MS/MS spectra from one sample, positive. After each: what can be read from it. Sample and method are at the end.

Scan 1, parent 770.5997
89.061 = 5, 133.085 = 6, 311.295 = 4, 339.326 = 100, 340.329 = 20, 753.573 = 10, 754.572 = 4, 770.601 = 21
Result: Ion C40H84NO12+, likely [M+NH4]+ of C40H80O12; structure open. Confidence 0.83. Eluted at 7.6 min.
Peak assignments: m/z 89.061 C4H9O2+ | m/z 133.085 C6H13O3+ | m/z 339.326 C22H43O2+ | m/z 753.573 C40H81O12+ (NH3 lost) | m/z 770.601 C40H84NO12+ precursor
Ranked candidates for C40H80O12 [M+NH4]+: 0.14 CCCCCCCCCCCCCCCCCCCC(=O)OCCOCCOCCOCCOCCOCCOCCOCCOCCOCCO (in silico) | 0.03 CCCCCCCCC=CCCCCCCCCOCCOCCOCCOCCOCCOCCOCCOCCOCCOCCOCCO (in silico) | 0.83 none of these

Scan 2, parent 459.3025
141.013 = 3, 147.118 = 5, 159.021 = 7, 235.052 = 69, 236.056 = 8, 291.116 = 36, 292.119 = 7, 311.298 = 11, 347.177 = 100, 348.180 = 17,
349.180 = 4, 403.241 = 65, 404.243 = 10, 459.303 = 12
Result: Ion C28H44O3P+, likely [M+H]+ of C28H43O3P; structure open. Class: Benzene and substituted derivatives. Confidence 0.89. Eluted at 7.6 min.
Peak assignments: m/z 147.118 C11H15+ | m/z 159.021 C6H8O3P+ | m/z 235.052 C12H12O3P+ | m/z 291.116 C16H20O3P+ | m/z 347.177 C20H28O3P+ | m/z 403.241 C24H36O3P+ (C4H8 lost) | m/z 459.303 C28H44O3P+ precursor
Ranked candidates for C28H43O3P [M+H]+: 0.49 bis(2,4-ditert-butylphenyl) hydrogen phosphite, CC(C)(C)c1ccc(OP(O)Oc2ccc(C(C)(C)C)cc2C(C)(C)C)c(C(C)(C)C)c1 | 0.03 bis(3,5-ditert-butylphenyl) hydrogen phosphite, CC(C)(C)c1cc(OP(O)Oc2cc(C(C)(C)C)cc(C(C)(C)C)c2)cc(C(C)(C)C)c1 | 0.03 bis(3,4-ditert-butylphenyl) hydrogen phosphite, CC(C)(C)c1ccc(OP(O)Oc2ccc(C(C)(C)C)c(C(C)(C)C)c2)cc1C(C)(C)C | 0.45 none of these

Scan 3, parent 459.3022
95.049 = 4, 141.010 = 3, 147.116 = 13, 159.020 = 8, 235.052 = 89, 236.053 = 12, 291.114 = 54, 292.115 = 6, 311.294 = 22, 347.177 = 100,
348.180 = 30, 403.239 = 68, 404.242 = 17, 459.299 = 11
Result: Ion C28H44O3P+, likely [M+H]+ of C28H43O3P; structure open. Class: Benzene and substituted derivatives. Confidence 0.89. Eluted at 7.6 min.
Peak assignments: m/z 147.116 C11H15+ | m/z 159.020 C6H8O3P+ | m/z 235.052 C12H12O3P+ | m/z 291.114 C16H20O3P+ | m/z 347.177 C20H28O3P+ | m/z 403.239 C24H36O3P+ (C4H8 lost) | m/z 459.299 C28H44O3P+ precursor
Ranked candidates for C28H43O3P [M+H]+: 0.49 bis(2,4-ditert-butylphenyl) hydrogen phosphite, CC(C)(C)c1ccc(OP(O)Oc2ccc(C(C)(C)C)cc2C(C)(C)C)c(C(C)(C)C)c1 | 0.03 bis(3,5-ditert-butylphenyl) hydrogen phosphite, CC(C)(C)c1cc(OP(O)Oc2cc(C(C)(C)C)cc(C(C)(C)C)c2)cc(C(C)(C)C)c1 | 0.03 bis(3,4-ditert-butylphenyl) hydrogen phosphite, CC(C)(C)c1ccc(OP(O)Oc2ccc(C(C)(C)C)c(C(C)(C)C)c2)cc1C(C)(C)C | 0.45 none of these

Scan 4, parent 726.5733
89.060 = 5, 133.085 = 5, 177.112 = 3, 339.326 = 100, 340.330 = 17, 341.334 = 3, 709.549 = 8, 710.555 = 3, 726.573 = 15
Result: Ion C38H80NO11+, likely [M+NH4]+ of C38H76O11; structure open. Confidence 0.77. Eluted at 7.6 min.
Peak assignments: m/z 339.326 C22H43O2+ | m/z 709.549 C38H77O11+ (NH3 lost) | m/z 726.573 C38H80NO11+ precursor
Ranked candidates for C38H76O11 [M+NH4]+: 0.23 CCCCCCCCC=CCCCCCCCCOCCOCCOCCOCCOCCOCCOCCOCCOCCOCCO | 0.11 CCCCCCCCCCCCCCCCCCCC(=O)OCCOCCOCCOCCOCCOCCOCCOCCOCCO (in silico) | 0.66 none of these

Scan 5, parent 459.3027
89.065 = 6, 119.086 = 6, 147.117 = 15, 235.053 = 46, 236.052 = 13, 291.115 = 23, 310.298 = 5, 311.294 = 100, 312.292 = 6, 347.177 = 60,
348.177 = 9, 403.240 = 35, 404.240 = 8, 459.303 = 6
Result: Ion C28H44O3P+, likely [M+H]+ of C28H43O3P; structure open. Class: Benzene and substituted derivatives. A better scan would help confirm this. Confidence 0.85. Eluted at 7.7 min.
Peak assignments: m/z 119.086 C9H11+ | m/z 147.117 C11H15+ | m/z 291.115 C16H20O3P+ | m/z 347.177 C20H28O3P+ | m/z 403.240 C24H36O3P+ (C4H8 lost) | m/z 459.303 C28H44O3P+ precursor
Ranked candidates for C28H43O3P [M+H]+: 0.44 bis(2,4-ditert-butylphenyl) hydrogen phosphite, CC(C)(C)c1ccc(OP(O)Oc2ccc(C(C)(C)C)cc2C(C)(C)C)c(C(C)(C)C)c1 | 0.03 bis(3,5-ditert-butylphenyl) hydrogen phosphite, CC(C)(C)c1cc(OP(O)Oc2cc(C(C)(C)C)cc(C(C)(C)C)c2)cc(C(C)(C)C)c1 | 0.03 bis(3,4-ditert-butylphenyl) hydrogen phosphite, CC(C)(C)c1ccc(OP(O)Oc2ccc(C(C)(C)C)c(C(C)(C)C)c2)cc1C(C)(C)C | 0.50 none of these

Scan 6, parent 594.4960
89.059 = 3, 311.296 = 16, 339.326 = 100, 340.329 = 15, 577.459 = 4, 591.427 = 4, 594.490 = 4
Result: Ion C32H68NO8+, likely [M+NH4]+ of C32H64O8; structure open. Much of the strong signal is not assigned to this ion. Eluted at 7.8 min.

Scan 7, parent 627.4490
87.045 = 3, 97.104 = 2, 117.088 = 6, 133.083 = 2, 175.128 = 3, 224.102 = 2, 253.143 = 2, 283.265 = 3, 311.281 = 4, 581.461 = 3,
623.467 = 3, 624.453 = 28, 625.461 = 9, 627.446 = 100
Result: Fragments with one fitting formula: 87.045 C4H7O2+. No formula scored well. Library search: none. Eluted at 8.0 min.

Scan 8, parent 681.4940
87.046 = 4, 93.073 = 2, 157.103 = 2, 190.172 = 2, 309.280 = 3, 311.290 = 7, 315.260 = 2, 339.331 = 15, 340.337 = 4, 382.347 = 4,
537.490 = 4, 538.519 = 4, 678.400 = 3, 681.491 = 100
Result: No formula scored well. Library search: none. Eluted at 8.0 min.

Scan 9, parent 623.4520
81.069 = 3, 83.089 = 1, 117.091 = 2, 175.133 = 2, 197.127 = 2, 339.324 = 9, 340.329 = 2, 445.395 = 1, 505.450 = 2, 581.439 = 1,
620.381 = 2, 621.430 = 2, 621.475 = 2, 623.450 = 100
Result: Mass differences fit C2H2O to 581.439. Fragments with one fitting formula: 81.069 C6H9+. No formula scored well. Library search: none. Eluted at 8.1 min.

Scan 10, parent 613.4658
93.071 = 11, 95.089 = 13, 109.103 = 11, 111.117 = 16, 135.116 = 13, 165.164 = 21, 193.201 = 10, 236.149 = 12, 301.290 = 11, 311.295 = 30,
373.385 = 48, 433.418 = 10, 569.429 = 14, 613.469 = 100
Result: Ion formula probably C35H65O8+. Eluted at 8.1 min.

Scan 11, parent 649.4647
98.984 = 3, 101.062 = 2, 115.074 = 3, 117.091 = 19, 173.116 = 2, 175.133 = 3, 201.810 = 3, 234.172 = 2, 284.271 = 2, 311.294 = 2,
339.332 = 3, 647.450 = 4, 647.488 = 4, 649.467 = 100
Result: No formula scored well. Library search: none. Eluted at 8.1 min.

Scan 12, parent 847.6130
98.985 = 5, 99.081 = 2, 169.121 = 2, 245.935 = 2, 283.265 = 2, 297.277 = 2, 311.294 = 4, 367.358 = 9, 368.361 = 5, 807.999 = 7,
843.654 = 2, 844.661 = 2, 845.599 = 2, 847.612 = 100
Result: No formula scored well. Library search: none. Eluted at 8.2 min.

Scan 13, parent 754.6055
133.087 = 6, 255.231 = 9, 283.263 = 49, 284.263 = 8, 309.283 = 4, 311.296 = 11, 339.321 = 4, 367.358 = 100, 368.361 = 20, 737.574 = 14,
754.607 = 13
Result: Ion C40H84NO11+, likely [M+NH4]+ of C40H80O11; structure open. Confidence 0.88. Eluted at 8.2 min.
Peak assignments: m/z 255.231 C16H31O2+ | m/z 283.263 C18H35O2+ | m/z 311.296 C20H39O2+ | m/z 367.358 C24H47O2+ | m/z 737.574 C40H81O11+ (NH3 lost) | m/z 754.607 C40H84NO11+ precursor
Ranked candidates for C40H80O11 [M+NH4]+: 0.16 CCCCCCCCCCCCCCCCCCCCCC(=O)OCCOCCOCCOCCOCCOCCOCCOCCOCCO (in silico) | 0.84 none of these

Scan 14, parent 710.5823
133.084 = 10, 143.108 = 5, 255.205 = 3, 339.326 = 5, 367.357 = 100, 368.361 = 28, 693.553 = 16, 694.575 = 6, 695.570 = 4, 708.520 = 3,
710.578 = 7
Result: Mass differences fit NH3 to 693.553. Candidate ion formulas, none certain: C44H76N3O4+, score 0.31. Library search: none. Eluted at 8.3 min.

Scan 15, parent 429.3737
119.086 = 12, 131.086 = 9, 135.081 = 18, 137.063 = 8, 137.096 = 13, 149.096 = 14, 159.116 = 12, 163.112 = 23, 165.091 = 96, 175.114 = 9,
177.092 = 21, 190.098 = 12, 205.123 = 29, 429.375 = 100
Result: Ion C29H49O2+, likely [M+H]+ of C29H48O2; structure open. Confidence 0.72. Eluted at 8.4 min.
Peak assignments: m/z 119.086 C9H11+ | m/z 131.086 C10H11+ | m/z 135.081 C9H11O+ | m/z 137.096 C9H13O+ | m/z 149.096 C10H13O+ | m/z 159.116 C12H15+ | m/z 163.112 C11H15O+ | m/z 165.091 C10H13O2+ | m/z 190.098 C12H14O2+• | m/z 205.123 C13H17O2+ | m/z 429.375 C29H49O2+ precursor
Ranked candidates for C29H48O2 [M+H]+: 0.30 Cc1c(C)c2c(c(C)c1O)C=CC(C)(CCCC(C)CCCC(C)CCCC(C)C)O2 | 0.70 none of these

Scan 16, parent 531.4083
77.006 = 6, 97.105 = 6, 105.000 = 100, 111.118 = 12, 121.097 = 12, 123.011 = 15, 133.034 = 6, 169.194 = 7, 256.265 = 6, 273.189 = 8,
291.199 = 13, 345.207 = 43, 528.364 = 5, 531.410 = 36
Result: Likely CCCCCCCCCCCCOC(=O)CCSCCC(=O)OCCCCCCC(O)CCCCC or a close isomer (C30H58O5S, [M+H]+). Class: Carboxylic acids and derivatives. Confidence 0.89. Eluted at 8.4 min.
Peak assignments: m/z 77.006 C2H5OS+ | m/z 105.000 C3H5O2S+ | m/z 123.011 C3H7O3S+ | m/z 273.189 C15H29O2S+ | m/z 291.199 C15H31O3S+ | m/z 345.207 C18H33O4S+ | m/z 531.410 C30H59O5S+ precursor
Ranked candidates for C30H58O5S [M+H]+: 0.21 Didodecyl 3,3'-sulphinylbispropionate, CCCCCCCCCCCCOC(=O)CC[S+]([O-])CCC(=O)OCCCCCCCCCCCC | 0.12 CCCCCCCCCCCCOC(=O)CCSCCC(=O)OCCCCCCC(O)CCCCC | 0.67 none of these

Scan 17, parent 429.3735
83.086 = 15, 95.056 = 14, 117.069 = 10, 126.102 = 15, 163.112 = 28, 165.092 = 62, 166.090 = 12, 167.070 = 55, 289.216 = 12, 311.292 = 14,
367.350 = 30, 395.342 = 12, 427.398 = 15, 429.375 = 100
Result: Ion formula probably C29H49O2+. Eluted at 8.5 min.

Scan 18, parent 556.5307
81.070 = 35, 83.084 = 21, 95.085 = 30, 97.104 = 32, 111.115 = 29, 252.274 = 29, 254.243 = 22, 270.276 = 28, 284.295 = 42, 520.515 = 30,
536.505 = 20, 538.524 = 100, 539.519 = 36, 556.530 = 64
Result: Ion formula probably C34H70NO4+. A better scan would help confirm this. Eluted at 8.6 min.

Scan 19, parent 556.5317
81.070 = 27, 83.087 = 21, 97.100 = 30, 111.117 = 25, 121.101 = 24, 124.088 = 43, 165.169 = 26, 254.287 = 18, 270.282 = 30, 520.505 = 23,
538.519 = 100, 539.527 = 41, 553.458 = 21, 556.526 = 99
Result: Ion formula probably C34H70NO4+. Eluted at 8.6 min.

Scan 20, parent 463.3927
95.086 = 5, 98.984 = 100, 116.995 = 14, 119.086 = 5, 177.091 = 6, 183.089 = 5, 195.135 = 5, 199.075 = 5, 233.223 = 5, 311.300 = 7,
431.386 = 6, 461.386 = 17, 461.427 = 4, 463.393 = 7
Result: Ion formula probably C26H56O4P+. Confidence 0.51. Eluted at 8.6 min.
Peak assignments: m/z 95.086 C7H11+ | m/z 98.984 H4O4P+ | m/z 119.086 C9H11+ | m/z 463.393 C26H56O4P+ precursor

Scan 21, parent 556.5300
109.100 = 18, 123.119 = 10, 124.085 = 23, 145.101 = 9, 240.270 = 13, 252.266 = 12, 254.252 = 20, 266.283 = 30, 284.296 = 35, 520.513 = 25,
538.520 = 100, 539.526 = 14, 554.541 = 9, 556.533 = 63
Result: Ion C34H70NO4+, likely [M+H]+ of C34H69NO4; structure open. Class: Sphingolipids. Confidence 0.82. Eluted at 8.7 min.
Peak assignments: m/z 145.101 C11H13+ | m/z 240.270 C16H34N+ | m/z 266.283 C18H36N+ | m/z 284.296 C18H38NO+ | m/z 538.520 C34H68NO3+ (H2O lost) | m/z 556.533 C34H70NO4+ precursor

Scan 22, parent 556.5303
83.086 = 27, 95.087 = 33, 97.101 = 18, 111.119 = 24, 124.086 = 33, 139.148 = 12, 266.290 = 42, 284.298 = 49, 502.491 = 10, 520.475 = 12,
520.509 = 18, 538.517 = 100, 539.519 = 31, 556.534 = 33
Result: Tentatively the lipid Cer 34:0;O3 (C34H69NO4, [M+H]+). Much of the strong signal is not assigned to this ion. Eluted at 8.7 min.

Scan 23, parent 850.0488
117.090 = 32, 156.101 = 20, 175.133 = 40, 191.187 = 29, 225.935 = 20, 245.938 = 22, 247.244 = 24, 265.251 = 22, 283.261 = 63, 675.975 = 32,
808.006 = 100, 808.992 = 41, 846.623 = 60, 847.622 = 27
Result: No formula scored well. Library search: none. Eluted at 8.7 min.

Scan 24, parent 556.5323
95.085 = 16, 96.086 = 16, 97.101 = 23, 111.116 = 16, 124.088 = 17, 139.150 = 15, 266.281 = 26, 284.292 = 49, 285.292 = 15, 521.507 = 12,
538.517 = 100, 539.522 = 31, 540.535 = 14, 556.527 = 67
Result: Tentatively the lipid Cer 34:0;O3 (C34H69NO4, [M+H]+). Eluted at 8.7 min.

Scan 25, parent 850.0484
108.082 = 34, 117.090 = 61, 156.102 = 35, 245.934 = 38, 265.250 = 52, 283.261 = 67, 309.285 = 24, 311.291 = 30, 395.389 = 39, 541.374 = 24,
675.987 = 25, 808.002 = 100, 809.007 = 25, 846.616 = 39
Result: Mass differences fit C3H6 to 808.002. Fragments with one fitting formula: 156.102 C8H14NO2+. No formula scored well. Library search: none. Eluted at 8.7 min.

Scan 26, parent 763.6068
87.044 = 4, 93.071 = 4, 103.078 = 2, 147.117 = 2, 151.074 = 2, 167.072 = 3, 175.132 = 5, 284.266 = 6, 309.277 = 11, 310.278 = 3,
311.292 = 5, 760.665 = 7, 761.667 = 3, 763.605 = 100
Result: Fragments with one fitting formula: 147.117 C11H15+, 93.071 C7H9+, 87.044 C4H7O2+. No formula scored well. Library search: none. Eluted at 8.7 min.

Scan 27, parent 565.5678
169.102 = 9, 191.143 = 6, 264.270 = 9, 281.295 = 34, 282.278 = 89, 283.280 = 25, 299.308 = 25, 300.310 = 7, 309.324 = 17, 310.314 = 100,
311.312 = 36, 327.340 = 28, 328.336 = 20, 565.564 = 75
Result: Composition C36H73N2O2+; not identified further. A better scan would help confirm this. Eluted at 8.7 min.

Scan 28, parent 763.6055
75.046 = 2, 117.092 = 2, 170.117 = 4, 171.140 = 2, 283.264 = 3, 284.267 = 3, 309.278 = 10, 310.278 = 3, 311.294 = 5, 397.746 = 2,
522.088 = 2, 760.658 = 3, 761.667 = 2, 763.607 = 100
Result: Fragments with one fitting formula: 117.092 C6H13O2+. No formula scored well. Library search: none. Eluted at 8.7 min.

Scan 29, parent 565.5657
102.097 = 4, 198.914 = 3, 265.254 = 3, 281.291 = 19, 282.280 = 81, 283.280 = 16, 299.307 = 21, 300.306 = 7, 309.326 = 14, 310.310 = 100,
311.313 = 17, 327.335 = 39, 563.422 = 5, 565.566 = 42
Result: Likely N-[2-(hexadecanoylamino)ethyl]octadecanamide, CCCCCCCCCCCCCCCCCC(=O)NCCNC(=O)CCCCCCCCCCCCCCC or a close isomer (C36H72N2O2, [M+H]+). Confidence 0.72. Eluted at 8.8 min.
Peak assignments: m/z 282.280 C18H36NO+ | m/z 299.307 C18H39N2O+ | m/z 309.326 C20H41N2+ | m/z 310.310 C20H40NO+ | m/z 327.335 C20H43N2O+ | m/z 565.566 C36H73N2O2+ precursor
Ranked candidates for C36H72N2O2 [M+H]+: 0.72 N-[2-(hexadecanoylamino)ethyl]octadecanamide, CCCCCCCCCCCCCCCCCC(=O)NCCNC(=O)CCCCCCCCCCCCCCC | 0.28 none of these

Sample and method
Sample origin: Homo sapiens
MS platform: maXis
Preparation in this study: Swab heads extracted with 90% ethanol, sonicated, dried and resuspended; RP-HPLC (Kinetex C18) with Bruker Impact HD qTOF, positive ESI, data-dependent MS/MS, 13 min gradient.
Method: RP C18 LC-MS/MS positive, maXis qTOF
Material: feces (swab extract)
Extract: 90% ethanol
Title: AMG 500 antibiotics 09222016
